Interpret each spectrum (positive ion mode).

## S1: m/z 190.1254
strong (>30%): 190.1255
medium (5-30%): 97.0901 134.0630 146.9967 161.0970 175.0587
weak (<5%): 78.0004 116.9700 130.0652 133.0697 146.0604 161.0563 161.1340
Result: C9H20NOS+; most likely C9H19NOS as [M+H]+. No structure assigned. Elutes at 3.8 min.

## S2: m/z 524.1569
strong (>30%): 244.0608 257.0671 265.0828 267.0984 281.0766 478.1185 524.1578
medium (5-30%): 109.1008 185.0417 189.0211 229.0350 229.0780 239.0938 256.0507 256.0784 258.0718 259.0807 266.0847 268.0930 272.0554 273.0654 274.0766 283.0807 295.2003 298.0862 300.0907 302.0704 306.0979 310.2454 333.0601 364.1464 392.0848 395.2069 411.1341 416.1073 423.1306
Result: Low-mass fragments fit 109.1008 C8H13+. Elutes at 5.9 min.

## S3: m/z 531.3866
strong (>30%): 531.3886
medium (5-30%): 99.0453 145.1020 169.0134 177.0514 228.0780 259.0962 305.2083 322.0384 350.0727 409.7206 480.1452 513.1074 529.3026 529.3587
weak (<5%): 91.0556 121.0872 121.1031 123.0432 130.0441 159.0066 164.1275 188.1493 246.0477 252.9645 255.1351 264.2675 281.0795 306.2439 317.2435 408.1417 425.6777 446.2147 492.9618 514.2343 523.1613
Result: Low-mass fragments fit 164.1275 C7H18NO3+, 123.0432 C7H7O2+. Elutes at 8.5 min.

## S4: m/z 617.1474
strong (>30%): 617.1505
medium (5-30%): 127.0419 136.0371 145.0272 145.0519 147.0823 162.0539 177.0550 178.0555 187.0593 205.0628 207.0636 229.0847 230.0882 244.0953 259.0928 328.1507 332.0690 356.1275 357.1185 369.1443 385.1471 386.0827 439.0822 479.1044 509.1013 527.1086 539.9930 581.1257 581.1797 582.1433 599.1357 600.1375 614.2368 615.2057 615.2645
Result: Neutral losses: H2O to 599.1357, 2 H2O to 581.1257. Elutes at 1.8 min.

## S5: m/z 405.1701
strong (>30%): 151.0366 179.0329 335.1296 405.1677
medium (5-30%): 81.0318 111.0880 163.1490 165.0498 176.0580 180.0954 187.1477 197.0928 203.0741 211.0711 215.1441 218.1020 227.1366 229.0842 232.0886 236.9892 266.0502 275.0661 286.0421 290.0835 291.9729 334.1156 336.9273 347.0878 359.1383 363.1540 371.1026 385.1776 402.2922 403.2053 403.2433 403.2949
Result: Candidate ion formulas, none certain: C17H30ClN4O3S+, score 0.81. If right, neutral C17H29ClN4O3S, [M+H]+. Under C17H30ClN4O3S+: main product ions: 335.1296 C13H24ClN4O2S+, 232.0886 C14H15ClN+, 229.0842 C9H14ClN4O+, 197.0928 C8H18ClO3+, 187.1477 C14H19+, 179.0329 C4H8ClN4O2+, 176.0580 C6H11ClN3O+, 165.0498 C7H14ClS+. Elutes at 6.6 min.

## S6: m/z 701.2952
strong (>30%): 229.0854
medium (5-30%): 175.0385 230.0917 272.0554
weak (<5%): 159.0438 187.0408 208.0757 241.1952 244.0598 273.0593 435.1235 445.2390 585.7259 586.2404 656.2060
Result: Candidate ion formulas, none certain: C39H40F3N4O5+, score 0.52. If right, neutral C39H39F3N4O5, [M+H]+. Elutes at 4.6 min.

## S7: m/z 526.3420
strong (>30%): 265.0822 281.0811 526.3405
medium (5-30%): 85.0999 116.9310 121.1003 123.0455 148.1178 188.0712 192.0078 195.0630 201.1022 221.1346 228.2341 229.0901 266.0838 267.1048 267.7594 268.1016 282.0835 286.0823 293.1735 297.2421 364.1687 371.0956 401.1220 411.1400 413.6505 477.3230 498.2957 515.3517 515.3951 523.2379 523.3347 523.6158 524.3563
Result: Low-mass fragments fit 121.1003 C9H13+. Elutes at 9.2 min.

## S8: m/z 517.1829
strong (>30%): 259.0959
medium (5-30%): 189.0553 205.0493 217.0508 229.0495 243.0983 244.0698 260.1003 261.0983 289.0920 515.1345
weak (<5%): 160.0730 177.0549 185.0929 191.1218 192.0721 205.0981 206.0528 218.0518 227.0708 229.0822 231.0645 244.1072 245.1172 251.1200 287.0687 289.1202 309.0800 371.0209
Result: Tentative composition C30H29O8+. A better scan would help confirm this. (p = 0.67). Elutes at 0.9 min.
Annotated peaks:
259.0959: C15H15O4+
245.1172: C15H17O3+
229.0495: C13H9O4+
205.0493: C11H9O4+

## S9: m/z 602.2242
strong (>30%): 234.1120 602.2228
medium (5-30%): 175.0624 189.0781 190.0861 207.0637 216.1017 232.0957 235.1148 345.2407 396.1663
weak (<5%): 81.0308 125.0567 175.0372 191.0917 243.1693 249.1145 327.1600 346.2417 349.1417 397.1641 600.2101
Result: Tentative composition C30H36NO12+. (p = 0.65). Elutes at 2.5 min.
Annotated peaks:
602.2228: C30H36NO12+ (precursor)
234.1120: C13H16NO3+
232.0957: C13H14NO3+
216.1017: C13H14NO2+
207.0637: C11H11O4+
190.0861: C11H12NO2+

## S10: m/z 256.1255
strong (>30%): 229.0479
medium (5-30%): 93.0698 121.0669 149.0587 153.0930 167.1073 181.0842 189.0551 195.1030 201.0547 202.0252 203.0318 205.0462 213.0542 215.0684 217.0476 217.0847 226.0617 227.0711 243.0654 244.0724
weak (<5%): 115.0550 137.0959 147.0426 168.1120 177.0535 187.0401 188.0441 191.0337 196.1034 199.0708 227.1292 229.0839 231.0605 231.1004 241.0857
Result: Tentative composition C13H19O5+. The selected precursor is its M+1 isotope peak. Elutes at 5.9 min.

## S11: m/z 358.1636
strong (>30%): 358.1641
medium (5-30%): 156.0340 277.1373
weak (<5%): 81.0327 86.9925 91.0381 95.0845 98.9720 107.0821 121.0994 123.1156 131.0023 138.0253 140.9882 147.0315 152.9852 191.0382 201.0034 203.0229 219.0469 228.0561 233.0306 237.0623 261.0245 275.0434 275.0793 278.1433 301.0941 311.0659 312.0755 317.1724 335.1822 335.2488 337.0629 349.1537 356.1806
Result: Low-mass fragments fit 91.0381 C3H7O3+, 81.0327 C5H5O+. Elutes at 6.2 min.

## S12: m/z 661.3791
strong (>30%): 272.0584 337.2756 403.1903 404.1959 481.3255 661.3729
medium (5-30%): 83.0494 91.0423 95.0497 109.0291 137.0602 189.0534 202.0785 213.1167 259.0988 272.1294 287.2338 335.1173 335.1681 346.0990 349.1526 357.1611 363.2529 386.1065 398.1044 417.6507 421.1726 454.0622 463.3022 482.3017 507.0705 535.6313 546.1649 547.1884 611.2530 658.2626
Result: Tentative composition C33H57O13+. A better scan would help confirm this. Elutes at 6.6 min.

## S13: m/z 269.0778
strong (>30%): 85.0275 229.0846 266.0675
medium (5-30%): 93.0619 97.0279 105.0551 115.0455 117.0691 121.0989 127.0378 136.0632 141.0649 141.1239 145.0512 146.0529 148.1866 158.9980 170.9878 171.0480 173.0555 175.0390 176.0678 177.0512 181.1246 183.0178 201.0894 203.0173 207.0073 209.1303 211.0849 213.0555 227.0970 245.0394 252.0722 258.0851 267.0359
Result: Low-mass fragments fit 173.0555 C6H9N2O4+, 141.0649 C6H9N2O2+, 117.0691 C9H9+, 97.0279 C5H5O2+, 85.0275 C4H5O2+. Elutes at 0.7 min.

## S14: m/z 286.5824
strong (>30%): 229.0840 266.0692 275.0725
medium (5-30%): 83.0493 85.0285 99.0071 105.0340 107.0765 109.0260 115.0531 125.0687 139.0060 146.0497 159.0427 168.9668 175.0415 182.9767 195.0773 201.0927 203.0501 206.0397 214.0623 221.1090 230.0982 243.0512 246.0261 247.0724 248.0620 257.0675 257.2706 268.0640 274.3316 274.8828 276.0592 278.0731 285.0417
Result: Low-mass fragments fit 85.0285 C4H5O2+, 83.0493 C5H7O+. Elutes at 0.8 min.

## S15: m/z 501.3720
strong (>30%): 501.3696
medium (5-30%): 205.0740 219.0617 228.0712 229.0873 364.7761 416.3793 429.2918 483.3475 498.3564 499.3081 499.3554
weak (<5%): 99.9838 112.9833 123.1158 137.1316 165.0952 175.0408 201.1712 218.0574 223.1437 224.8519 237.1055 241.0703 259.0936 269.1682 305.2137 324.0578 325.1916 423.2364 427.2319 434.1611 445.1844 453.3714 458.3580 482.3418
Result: Low-mass fragments fit 137.1316 C10H17+, 123.1158 C9H15+. Elutes at 9.5 min.

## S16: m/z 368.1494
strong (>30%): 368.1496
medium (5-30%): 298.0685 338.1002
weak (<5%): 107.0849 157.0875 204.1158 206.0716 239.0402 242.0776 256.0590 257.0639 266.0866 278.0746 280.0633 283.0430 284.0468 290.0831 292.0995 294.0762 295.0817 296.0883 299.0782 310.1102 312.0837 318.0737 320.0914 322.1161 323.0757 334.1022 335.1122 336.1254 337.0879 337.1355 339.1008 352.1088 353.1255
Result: C21H22NO5+; most likely C21H21NO5 as [M+H]+. No structure assigned. A better scan would help confirm this. (p = 0.77). Elutes at 7.6 min.
Annotated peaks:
368.1496: C21H22NO5+ (precursor)
338.1002: C19H16NO5+ loss of C2H6
320.0914: C19H14NO4+ loss of C2H8O
299.0782: C16H13NO5+•
256.0590: C14H10NO4+ loss of C7H12O
107.0849: C8H11+

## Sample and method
Source: Citrus sinensis
Instrument: maXis 4G
Preparation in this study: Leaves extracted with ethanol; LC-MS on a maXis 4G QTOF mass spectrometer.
Material: leaf
Extract: ethanol
Method: maXis 4G LC-MS
Data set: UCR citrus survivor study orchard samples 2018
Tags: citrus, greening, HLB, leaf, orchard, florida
